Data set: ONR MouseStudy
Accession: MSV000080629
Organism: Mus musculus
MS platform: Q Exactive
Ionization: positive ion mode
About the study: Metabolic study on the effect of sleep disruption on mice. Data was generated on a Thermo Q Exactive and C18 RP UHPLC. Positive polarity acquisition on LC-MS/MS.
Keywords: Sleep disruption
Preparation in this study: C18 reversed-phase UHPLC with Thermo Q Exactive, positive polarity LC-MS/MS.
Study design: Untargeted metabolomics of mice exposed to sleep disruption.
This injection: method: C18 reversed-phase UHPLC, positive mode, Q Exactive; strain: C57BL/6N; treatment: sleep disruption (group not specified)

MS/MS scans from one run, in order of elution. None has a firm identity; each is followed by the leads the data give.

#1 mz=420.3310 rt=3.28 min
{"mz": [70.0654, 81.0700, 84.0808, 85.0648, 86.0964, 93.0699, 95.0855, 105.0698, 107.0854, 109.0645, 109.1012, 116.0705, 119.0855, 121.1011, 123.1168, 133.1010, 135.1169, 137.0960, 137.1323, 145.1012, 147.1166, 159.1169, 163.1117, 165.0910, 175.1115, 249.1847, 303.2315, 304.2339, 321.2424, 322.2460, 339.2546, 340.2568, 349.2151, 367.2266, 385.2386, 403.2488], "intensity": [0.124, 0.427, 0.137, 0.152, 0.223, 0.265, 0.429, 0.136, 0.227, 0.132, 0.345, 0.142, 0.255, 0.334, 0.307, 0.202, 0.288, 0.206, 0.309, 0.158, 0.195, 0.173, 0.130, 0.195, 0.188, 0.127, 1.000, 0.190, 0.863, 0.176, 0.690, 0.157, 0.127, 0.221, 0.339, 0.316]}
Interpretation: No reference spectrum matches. Candidate ion formulas, none certain: C22H46NO6+, score 0.36. Fragments with one fitting formula: 159.1169 C12H15+, 147.1166 C11H15+, 145.1012 C11H13+, 137.1323 C10H17+, 135.1169 C10H15+, 133.1010 C10H13+, 123.1168 C9H15+, 119.0855 C9H11+, 116.0705 C5H10NO2+, 109.1012 C8H13+, 107.0854 C8H11+, 105.0698 C8H9+, 95.0855 C7H11+, 93.0699 C7H9+, 86.0964 C5H12N+, 84.0808 C5H10N+, 81.0700 C6H9+, 70.0654 C4H8N+. Often a marker: 86.0964 (leucine or isoleucine immonium); isomers are possible.

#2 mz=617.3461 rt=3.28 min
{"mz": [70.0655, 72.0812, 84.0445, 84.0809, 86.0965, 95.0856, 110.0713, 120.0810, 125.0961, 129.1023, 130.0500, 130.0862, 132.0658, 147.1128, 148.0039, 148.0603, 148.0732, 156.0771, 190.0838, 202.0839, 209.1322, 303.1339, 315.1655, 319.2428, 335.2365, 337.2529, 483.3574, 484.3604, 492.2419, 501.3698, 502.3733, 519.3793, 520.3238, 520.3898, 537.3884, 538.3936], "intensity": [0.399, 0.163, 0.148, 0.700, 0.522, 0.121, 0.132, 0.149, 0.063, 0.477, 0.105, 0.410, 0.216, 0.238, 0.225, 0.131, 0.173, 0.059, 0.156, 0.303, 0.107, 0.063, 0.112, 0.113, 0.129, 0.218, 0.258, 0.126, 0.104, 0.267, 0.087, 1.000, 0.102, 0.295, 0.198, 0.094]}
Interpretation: Ion formula probably C30H53N2O9S+. Likely class: Steroids and steroid derivatives. (p = 0.83).
Fragment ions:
  70.0655: C4H8N+
  72.0812: C4H10N+
  84.0445: C4H6NO+
  84.0809: C5H10N+
  86.0965: C5H12N+
  95.0856: C7H11+
  120.0810: C8H10N+
  125.0961: C8H13O+
  129.1023: C6H13N2O+
  130.0500: C5H8NO3+
  130.0862: C6H12NO2+
  132.0658: C5H10NO3+
  147.1128: C6H15N2O2+
  148.0603: C5H10NO4+
  303.1339: C16H19N2O4+
  315.1655: C12H27O9+
  483.3574: C27H49NO6+•
  492.2419: C23H40O9S+•
  501.3698: C27H53N2O4S+ (loss of C3O5)
  519.3793: C30H51N2O5+ (loss of H2O4S)
  520.3238: C29H46NO7+ (loss of CH7NO2S)
  520.3898: C30H52N2O5+•
  537.3884: C30H53N2O6+ (loss of SO3)

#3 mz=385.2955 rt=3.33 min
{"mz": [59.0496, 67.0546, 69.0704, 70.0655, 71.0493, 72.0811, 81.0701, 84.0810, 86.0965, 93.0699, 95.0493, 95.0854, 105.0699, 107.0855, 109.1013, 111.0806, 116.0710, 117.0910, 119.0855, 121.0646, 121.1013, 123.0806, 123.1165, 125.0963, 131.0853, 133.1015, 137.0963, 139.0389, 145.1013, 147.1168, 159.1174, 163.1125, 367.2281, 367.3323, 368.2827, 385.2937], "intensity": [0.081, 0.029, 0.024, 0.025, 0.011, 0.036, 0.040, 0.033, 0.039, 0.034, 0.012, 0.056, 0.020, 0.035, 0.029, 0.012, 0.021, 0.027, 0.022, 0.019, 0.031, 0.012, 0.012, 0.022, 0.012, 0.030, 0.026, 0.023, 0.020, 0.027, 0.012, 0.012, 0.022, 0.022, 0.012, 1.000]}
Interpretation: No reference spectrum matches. Candidate ion formulas, none certain: C23H37N4O+, score 0.08. Fragments with one fitting formula: 163.1125 C11H15O+, 159.1174 C12H15+, 147.1168 C11H15+, 145.1013 C11H13+, 133.1015 C10H13+, 131.0853 C10H11+, 123.1165 C9H15+, 119.0855 C9H11+, 116.0710 C5H10NO2+, 109.1013 C8H13+, 107.0855 C8H11+, 105.0699 C8H9+, 95.0854 C7H11+, 93.0699 C7H9+, 86.0965 C5H12N+, 84.0810 C5H10N+, 81.0701 C6H9+, 72.0811 C4H10N+, 70.0655 C4H8N+, 69.0704 C5H9+, 67.0546 C5H7+, 59.0496 C3H7O+. Often a marker: 86.0965 (leucine or isoleucine immonium), 84.0810 (lysine or pipecolate immonium), 70.0655 (proline immonium); isomers are possible.

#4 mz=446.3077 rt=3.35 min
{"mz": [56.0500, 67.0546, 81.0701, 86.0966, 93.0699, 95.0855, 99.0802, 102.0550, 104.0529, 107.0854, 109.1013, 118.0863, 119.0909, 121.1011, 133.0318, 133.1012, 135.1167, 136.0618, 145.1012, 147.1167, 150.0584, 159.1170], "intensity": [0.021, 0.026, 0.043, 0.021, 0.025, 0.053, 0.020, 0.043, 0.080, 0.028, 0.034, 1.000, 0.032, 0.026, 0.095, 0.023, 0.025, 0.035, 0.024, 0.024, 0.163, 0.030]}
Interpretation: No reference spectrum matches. Candidate ion formulas, none certain: C27H44NO2S+, score 0.15. Fragments with one fitting formula: 118.0863 C5H12NO2+, 95.0855 C7H11+.

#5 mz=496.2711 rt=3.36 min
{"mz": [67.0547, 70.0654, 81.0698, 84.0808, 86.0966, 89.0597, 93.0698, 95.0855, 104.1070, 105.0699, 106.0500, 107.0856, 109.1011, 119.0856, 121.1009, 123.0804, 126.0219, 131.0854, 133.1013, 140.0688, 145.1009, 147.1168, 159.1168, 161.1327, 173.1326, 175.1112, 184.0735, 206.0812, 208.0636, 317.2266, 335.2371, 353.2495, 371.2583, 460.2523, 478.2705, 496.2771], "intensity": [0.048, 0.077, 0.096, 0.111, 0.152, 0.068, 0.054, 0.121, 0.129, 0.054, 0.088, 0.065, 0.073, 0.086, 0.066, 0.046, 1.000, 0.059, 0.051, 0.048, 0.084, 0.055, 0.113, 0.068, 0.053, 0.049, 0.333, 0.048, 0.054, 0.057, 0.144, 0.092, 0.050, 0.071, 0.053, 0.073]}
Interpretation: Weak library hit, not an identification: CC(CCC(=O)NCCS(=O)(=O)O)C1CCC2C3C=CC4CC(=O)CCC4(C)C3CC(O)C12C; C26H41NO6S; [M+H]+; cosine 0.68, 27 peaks. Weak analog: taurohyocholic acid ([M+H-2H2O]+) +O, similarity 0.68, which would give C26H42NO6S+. Candidate ion formulas, none certain: C26H42NO6S+, score 0.42. Fragments with one fitting formula: 173.1326 C13H17+, 161.1327 C12H17+, 159.1168 C12H15+, 147.1168 C11H15+, 145.1009 C11H13+, 133.1013 C10H13+, 131.0854 C10H11+, 119.0856 C9H11+, 109.1011 C8H13+, 107.0856 C8H11+, 106.0500 C3H8NO3+, 105.0699 C8H9+, 104.1070 C5H14NO+, 95.0855 C7H11+, 93.0698 C7H9+, 89.0597 C4H9O2+, 86.0966 C5H12N+, 84.0808 C5H10N+, 81.0698 C6H9+, 70.0654 C4H8N+.

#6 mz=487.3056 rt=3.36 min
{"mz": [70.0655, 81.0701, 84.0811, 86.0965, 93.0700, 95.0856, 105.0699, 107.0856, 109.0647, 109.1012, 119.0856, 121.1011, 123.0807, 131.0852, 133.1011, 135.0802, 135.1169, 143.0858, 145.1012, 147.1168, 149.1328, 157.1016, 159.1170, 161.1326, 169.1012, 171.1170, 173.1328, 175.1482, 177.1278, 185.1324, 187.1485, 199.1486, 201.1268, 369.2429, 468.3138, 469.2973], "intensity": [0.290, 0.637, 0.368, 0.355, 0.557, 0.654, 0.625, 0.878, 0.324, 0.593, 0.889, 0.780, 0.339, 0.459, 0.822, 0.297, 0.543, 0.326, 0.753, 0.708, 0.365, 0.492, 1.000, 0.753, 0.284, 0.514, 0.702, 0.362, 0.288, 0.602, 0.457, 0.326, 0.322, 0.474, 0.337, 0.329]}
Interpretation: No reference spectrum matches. No formula scored well. Neutral losses: H2O to 469.2973. Fragments with one fitting formula: 173.1328 C13H17+, 171.1170 C13H15+, 169.1012 C13H13+, 161.1326 C12H17+, 159.1170 C12H15+, 157.1016 C12H13+, 149.1328 C11H17+, 147.1168 C11H15+, 145.1012 C11H13+, 143.0858 C11H11+, 135.1169 C10H15+, 133.1011 C10H13+, 131.0852 C10H11+, 119.0856 C9H11+, 109.1012 C8H13+, 107.0856 C8H11+, 105.0699 C8H9+, 95.0856 C7H11+, 93.0700 C7H9+, 86.0965 C5H12N+, 84.0811 C5H10N+, 81.0701 C6H9+, 70.0655 C4H8N+. Often a marker: 86.0965 (leucine or isoleucine immonium), 84.0811 (lysine or pipecolate immonium), 70.0655 (proline immonium); isomers are possible.

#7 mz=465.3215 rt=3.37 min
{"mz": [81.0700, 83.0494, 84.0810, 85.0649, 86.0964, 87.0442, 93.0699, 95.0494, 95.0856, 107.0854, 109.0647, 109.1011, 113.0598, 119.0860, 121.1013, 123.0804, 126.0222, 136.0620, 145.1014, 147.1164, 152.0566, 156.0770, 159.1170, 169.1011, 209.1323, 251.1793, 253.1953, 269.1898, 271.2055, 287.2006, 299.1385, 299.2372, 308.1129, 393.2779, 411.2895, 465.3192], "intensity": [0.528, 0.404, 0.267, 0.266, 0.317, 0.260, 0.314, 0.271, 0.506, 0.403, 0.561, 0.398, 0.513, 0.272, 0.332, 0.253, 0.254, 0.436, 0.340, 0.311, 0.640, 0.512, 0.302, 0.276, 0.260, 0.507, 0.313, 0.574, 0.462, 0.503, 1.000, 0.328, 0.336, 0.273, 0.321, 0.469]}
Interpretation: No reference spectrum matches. No formula scored well. Neutral losses: 3 H2O to 411.2895. Fragments with one fitting formula: 169.1011 C13H13+, 159.1170 C12H15+, 147.1164 C11H15+, 145.1014 C11H13+, 119.0860 C9H11+, 109.1011 C8H13+, 107.0854 C8H11+, 95.0856 C7H11+, 93.0699 C7H9+, 87.0442 C4H7O2+, 86.0964 C5H12N+, 84.0810 C5H10N+, 81.0700 C6H9+. Often a marker: 86.0964 (leucine or isoleucine immonium), 84.0810 (lysine or pipecolate immonium); isomers are possible.

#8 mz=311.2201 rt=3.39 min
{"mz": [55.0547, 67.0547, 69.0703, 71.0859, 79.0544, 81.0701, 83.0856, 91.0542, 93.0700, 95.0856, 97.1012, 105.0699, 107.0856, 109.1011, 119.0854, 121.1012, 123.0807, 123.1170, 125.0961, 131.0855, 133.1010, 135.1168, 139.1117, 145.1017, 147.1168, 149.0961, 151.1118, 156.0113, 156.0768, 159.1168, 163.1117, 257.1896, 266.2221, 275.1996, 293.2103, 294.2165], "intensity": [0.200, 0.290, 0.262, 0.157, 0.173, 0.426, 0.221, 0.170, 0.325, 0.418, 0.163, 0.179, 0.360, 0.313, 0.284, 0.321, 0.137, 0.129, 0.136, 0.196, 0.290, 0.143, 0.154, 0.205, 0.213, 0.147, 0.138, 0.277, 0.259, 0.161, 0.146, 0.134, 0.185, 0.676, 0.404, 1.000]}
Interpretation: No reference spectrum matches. No formula scored well. Neutral losses: H2O to 293.2103, 2 H2O to 275.1996, 3 H2O to 257.1896. Fragments with one fitting formula: 147.1168 C11H15+, 135.1168 C10H15+, 133.1010 C10H13+, 123.1170 C9H15+, 119.0854 C9H11+, 109.1011 C8H13+, 107.0856 C8H11+, 105.0699 C8H9+, 97.1012 C7H13+, 95.0856 C7H11+, 93.0700 C7H9+, 91.0542 C7H7+, 83.0856 C6H11+, 81.0701 C6H9+, 79.0544 C6H7+, 71.0859 C5H11+, 69.0703 C5H9+, 67.0547 C5H7+, 55.0547 C4H7+. Often a marker: 91.0542 (benzyl or tropylium); isomers are possible.

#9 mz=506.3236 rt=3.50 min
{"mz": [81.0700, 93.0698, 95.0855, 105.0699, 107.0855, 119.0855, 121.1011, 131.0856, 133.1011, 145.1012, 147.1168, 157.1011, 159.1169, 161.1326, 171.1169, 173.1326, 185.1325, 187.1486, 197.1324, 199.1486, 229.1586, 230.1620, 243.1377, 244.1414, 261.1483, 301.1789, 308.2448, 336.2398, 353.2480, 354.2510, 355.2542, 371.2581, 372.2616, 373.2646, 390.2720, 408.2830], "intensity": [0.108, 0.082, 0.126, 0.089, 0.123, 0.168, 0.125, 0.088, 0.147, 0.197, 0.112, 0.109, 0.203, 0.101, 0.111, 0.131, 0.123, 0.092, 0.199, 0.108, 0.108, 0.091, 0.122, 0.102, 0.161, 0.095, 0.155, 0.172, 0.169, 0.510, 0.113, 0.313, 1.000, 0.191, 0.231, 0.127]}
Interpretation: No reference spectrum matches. No formula scored well. Fragments with one fitting formula: 173.1326 C13H17+, 171.1169 C13H15+, 161.1326 C12H17+, 159.1169 C12H15+, 157.1011 C12H13+, 147.1168 C11H15+, 145.1012 C11H13+, 133.1011 C10H13+, 131.0856 C10H11+, 119.0855 C9H11+, 107.0855 C8H11+, 105.0699 C8H9+, 95.0855 C7H11+, 93.0698 C7H9+, 81.0700 C6H9+.

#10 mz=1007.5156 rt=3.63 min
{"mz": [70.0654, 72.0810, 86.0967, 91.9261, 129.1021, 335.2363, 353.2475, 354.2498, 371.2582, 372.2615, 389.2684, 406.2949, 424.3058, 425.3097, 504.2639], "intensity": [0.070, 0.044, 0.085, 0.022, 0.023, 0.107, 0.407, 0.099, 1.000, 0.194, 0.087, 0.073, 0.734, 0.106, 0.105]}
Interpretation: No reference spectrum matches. No formula scored well. Fragments with one fitting formula: 86.0967 C5H12N+, 70.0654 C4H8N+.

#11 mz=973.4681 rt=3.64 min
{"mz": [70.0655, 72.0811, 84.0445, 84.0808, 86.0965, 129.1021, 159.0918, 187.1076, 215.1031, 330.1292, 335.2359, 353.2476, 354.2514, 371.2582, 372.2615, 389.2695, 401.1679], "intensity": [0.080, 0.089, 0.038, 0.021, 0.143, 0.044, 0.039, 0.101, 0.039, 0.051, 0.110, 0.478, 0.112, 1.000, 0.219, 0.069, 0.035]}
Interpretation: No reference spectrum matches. No formula scored well. Fragments with one fitting formula: 86.0965 C5H12N+, 72.0811 C4H10N+, 70.0655 C4H8N+.

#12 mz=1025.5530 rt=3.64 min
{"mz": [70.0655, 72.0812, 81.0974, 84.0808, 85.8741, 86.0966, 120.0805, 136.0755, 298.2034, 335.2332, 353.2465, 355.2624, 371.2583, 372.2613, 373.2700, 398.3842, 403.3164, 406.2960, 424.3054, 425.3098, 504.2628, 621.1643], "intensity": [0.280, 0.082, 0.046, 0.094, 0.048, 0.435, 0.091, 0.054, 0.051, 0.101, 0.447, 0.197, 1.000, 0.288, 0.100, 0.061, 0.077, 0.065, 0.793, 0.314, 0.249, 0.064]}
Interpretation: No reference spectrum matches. No formula scored well. Fragments with one fitting formula: 120.0805 C8H10N+, 86.0966 C5H12N+, 84.0808 C5H10N+, 72.0812 C4H10N+, 70.0655 C4H8N+. Often a marker: 86.0966 (leucine or isoleucine immonium), 70.0655 (proline immonium); isomers are possible.

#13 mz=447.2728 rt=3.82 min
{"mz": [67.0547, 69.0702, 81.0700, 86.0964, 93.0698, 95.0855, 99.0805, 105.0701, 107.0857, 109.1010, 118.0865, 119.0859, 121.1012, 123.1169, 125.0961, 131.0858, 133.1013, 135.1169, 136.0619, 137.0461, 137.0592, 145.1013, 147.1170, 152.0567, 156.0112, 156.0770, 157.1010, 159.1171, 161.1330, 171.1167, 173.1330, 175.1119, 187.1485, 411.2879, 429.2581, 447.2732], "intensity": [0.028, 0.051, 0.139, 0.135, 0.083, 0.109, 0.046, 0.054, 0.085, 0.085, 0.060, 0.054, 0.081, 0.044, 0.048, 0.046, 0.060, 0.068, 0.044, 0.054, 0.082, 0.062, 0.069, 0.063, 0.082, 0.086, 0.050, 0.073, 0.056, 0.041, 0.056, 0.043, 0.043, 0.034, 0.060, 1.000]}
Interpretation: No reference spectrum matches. No formula scored well. Fragments with one fitting formula: 173.1330 C13H17+, 171.1167 C13H15+, 161.1330 C12H17+, 159.1171 C12H15+, 157.1010 C12H13+, 147.1170 C11H15+, 145.1013 C11H13+, 135.1169 C10H15+, 133.1013 C10H13+, 131.0858 C10H11+, 123.1169 C9H15+, 119.0859 C9H11+, 118.0865 C5H12NO2+, 109.1010 C8H13+, 107.0857 C8H11+, 105.0701 C8H9+, 95.0855 C7H11+, 93.0698 C7H9+, 86.0964 C5H12N+, 81.0700 C6H9+, 69.0702 C5H9+, 67.0547 C5H7+. Often a marker: 86.0964 (leucine or isoleucine immonium); isomers are possible.

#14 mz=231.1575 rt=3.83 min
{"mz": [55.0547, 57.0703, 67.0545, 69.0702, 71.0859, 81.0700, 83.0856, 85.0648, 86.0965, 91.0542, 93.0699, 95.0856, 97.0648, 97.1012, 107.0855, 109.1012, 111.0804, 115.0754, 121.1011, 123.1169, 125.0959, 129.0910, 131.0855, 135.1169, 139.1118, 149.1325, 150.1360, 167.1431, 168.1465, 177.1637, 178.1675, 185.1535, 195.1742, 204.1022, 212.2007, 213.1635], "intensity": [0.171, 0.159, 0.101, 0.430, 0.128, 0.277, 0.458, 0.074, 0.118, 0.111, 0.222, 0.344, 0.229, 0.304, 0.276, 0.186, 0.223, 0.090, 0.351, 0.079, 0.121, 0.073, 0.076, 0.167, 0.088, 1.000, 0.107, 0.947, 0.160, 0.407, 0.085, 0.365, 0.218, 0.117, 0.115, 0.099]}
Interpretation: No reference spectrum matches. No formula scored well. Fragments with one fitting formula: 123.1169 C9H15+, 109.1012 C8H13+, 97.1012 C7H13+, 95.0856 C7H11+, 86.0965 C5H12N+, 83.0856 C6H11+, 81.0700 C6H9+, 71.0859 C5H11+, 69.0702 C5H9+, 67.0545 C5H7+.

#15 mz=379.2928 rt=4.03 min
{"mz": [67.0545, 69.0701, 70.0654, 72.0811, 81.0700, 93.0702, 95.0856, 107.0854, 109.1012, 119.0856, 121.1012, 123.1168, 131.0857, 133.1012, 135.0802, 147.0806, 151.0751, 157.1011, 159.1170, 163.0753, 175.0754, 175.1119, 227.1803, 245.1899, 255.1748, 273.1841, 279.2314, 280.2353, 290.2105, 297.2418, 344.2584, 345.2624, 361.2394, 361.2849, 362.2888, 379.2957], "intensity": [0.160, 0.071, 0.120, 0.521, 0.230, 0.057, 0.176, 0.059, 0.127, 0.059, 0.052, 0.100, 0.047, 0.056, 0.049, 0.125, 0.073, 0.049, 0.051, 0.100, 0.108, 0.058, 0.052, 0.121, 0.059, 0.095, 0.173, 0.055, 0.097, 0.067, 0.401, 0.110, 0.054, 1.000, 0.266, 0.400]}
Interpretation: Ion formula probably C22H39N2O3+. (p = 0.79).
Fragment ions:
  67.0545: C5H7+
  69.0701: C5H9+
  70.0654: C4H8N+
  72.0811: C4H10N+
  81.0700: C6H9+
  93.0702: C7H9+
  95.0856: C7H11+
  107.0854: C8H11+
  109.1012: C8H13+
  119.0856: C9H11+
  123.1168: C9H15+
  131.0857: C10H11+
  133.1012: C10H13+
  135.0802: C9H11O+
  147.0806: C10H11O+
  151.0751: C9H11O2+
  157.1011: C12H13+
  159.1170: C12H15+
  163.0753: C10H11O2+
  175.0754: C11H11O2+
  175.1119: C12H15O+
  245.1899: C17H25O+ (loss of C5H14N2O2)
  279.2314: C18H31O2+ (loss of C4H8N2O)
  290.2105: C18H28NO2+ (loss of C4H11NO)
  297.2418: C18H33O3+ (loss of C4H6N2)
  344.2584: C22H34NO2+ (loss of H2O + NH3)
  361.2849: C22H37N2O2+ (loss of H2O)
  379.2957: C22H39N2O3+ precursor
